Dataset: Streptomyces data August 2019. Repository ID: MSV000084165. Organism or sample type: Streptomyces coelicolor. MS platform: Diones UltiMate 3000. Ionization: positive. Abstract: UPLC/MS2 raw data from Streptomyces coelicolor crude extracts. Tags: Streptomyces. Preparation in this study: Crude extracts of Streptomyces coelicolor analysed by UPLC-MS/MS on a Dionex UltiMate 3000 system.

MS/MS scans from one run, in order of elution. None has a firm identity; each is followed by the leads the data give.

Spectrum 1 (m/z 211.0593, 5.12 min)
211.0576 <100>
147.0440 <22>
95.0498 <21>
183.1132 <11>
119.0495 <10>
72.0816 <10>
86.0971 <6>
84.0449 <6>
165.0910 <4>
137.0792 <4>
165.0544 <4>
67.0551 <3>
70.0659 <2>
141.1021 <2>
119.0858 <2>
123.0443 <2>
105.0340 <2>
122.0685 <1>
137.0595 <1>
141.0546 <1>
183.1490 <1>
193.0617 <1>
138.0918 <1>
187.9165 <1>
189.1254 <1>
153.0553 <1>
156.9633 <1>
By mass alone: 95.0498 C6H7O+, 67.0551 C5H7+.

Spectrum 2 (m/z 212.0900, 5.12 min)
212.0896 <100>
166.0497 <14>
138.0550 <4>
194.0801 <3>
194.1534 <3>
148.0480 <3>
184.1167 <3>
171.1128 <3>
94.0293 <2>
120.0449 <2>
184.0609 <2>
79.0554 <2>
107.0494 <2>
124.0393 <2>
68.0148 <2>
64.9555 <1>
Not annotated.

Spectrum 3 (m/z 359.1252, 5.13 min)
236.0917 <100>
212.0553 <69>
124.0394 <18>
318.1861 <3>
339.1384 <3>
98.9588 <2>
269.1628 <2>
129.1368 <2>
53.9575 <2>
Best ion formula, uncertain: C18H19N2O6+.
Peaks:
  m/z 124.0394 C6H6NO2+
  m/z 212.0553 C9H10NO5+
  m/z 236.0917 C12H14NO4+

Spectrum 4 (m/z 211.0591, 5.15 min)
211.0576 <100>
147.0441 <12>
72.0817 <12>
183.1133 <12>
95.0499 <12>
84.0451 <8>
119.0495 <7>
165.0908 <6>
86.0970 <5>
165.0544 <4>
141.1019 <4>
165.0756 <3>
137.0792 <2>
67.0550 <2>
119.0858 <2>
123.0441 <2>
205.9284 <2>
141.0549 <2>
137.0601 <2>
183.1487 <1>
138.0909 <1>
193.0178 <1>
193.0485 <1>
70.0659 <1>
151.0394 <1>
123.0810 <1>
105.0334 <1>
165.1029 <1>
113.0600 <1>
Mass differences fit H2O to 193.0485. By mass alone: 123.0810 C8H11O+, 95.0499 C6H7O+, 67.0550 C5H7+.

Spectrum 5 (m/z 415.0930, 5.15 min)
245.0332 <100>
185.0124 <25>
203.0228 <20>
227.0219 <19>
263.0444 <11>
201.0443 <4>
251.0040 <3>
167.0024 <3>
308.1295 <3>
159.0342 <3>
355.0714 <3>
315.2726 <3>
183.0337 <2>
Likely metal adduct ion.

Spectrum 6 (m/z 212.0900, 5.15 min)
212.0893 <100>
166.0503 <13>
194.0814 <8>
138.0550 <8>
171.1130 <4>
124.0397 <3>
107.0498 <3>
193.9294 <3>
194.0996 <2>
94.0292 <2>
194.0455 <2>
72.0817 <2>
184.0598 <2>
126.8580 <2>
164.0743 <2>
By mass alone: 72.0817 C4H10N+.

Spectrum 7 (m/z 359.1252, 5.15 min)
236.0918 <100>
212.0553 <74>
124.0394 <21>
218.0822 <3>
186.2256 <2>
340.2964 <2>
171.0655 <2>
Best ion formula, uncertain: C18H19N2O6+.
Peaks:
  m/z 124.0394 C6H6NO2+
  m/z 212.0553 C9H10NO5+
  m/z 236.0918 C12H14NO4+

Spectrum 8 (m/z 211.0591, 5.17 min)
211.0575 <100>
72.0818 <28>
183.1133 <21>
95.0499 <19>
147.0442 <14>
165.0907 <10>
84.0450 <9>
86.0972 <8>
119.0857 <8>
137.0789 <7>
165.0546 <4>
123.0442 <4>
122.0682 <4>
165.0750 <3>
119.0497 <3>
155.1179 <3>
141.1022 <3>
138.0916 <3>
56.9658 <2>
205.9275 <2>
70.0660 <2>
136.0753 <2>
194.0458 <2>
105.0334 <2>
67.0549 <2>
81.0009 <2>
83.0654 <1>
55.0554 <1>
By mass alone: 95.0499 C6H7O+, 67.0549 C5H7+.

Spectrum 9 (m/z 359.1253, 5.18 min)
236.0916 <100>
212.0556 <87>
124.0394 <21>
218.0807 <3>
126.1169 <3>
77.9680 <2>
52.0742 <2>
Best ion formula, uncertain: C18H19N2O6+.
Peaks:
  m/z 124.0394 C6H6NO2+
  m/z 212.0556 C9H10NO5+
  m/z 236.0916 C12H14NO4+

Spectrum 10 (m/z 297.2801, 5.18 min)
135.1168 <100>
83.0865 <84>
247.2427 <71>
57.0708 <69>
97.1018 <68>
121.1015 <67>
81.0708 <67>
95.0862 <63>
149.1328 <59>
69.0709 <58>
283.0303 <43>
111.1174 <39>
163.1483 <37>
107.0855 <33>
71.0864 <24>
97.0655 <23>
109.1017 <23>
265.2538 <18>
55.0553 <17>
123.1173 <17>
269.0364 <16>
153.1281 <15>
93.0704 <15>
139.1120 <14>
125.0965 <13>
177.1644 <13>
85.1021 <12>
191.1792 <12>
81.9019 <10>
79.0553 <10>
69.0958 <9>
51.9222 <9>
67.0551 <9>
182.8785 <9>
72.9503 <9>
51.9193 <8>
Tentatively the lipid FA 18:1 methyl ester (C19H36O2, [M+H]+).
Peaks:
  m/z 55.0553 C4H7+
  m/z 57.0708 C4H9+
  m/z 67.0551 C5H7+
  m/z 69.0709 C5H9+
  m/z 71.0864 C5H11+
  m/z 79.0553 C6H7+
  m/z 81.0708 C6H9+
  m/z 83.0865 C6H11+
  m/z 85.1021 C6H13+
  m/z 93.0704 C7H9+
  m/z 95.0862 C7H11+
  m/z 97.0655 C6H9O+
  m/z 97.1018 C7H13+
  m/z 107.0855 C8H11+
  m/z 109.1017 C8H13+
  m/z 111.1174 C8H15+
  m/z 121.1015 C9H13+
  m/z 123.1173 C9H15+
  m/z 125.0965 C8H13O+
  m/z 135.1168 C10H15+
  m/z 139.1120 C9H15O+
  m/z 149.1328 C11H17+
  m/z 153.1281 C10H17O+
  m/z 163.1483 C12H19+
  m/z 247.2427 C18H31+ loss of CH6O2
  m/z 265.2538 C18H33O+ loss of CH4O

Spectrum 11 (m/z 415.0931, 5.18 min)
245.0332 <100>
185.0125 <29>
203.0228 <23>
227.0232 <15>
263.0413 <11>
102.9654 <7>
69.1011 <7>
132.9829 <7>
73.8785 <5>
Likely metal adduct ion.

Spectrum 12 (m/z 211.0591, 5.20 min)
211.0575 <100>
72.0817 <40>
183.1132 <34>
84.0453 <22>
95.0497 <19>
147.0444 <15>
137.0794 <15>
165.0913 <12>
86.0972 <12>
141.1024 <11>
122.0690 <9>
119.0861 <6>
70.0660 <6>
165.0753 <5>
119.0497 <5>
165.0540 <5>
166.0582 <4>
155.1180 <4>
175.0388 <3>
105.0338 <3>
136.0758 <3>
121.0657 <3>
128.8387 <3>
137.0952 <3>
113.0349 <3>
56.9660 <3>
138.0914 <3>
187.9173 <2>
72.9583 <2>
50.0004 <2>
Mass differences fit CH2O2 to 165.0540. By mass alone: 121.0657 C8H9O+, 95.0497 C6H7O+.

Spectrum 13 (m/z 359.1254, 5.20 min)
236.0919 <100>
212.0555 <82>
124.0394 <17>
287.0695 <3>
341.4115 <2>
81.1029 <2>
Best ion formula, uncertain: C18H19N2O6+.
Peaks:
  m/z 124.0394 C6H6NO2+
  m/z 212.0555 C9H10NO5+
  m/z 236.0919 C12H14NO4+

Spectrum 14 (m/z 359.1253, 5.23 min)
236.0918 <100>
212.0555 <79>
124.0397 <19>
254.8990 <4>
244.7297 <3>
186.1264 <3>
Best ion formula, uncertain: C18H19N2O6+.
Peaks:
  m/z 124.0397 C6H6NO2+
  m/z 212.0555 C9H10NO5+
  m/z 236.0918 C12H14NO4+

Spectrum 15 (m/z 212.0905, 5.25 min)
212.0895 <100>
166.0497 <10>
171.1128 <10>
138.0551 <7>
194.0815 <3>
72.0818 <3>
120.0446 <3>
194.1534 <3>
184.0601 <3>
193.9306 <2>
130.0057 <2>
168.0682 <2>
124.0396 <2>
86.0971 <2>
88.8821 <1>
By mass alone: 86.0971 C5H12N+, 72.0818 C4H10N+. Commonly read as 86.0971 (leucine or isoleucine immonium), though other structures fit.

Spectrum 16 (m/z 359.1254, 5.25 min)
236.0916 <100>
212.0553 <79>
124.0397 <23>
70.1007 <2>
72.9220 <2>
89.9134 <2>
Best ion formula, uncertain: C18H19N2O6+.
Peaks:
  m/z 124.0397 C6H6NO2+
  m/z 212.0553 C9H10NO5+
  m/z 236.0916 C12H14NO4+
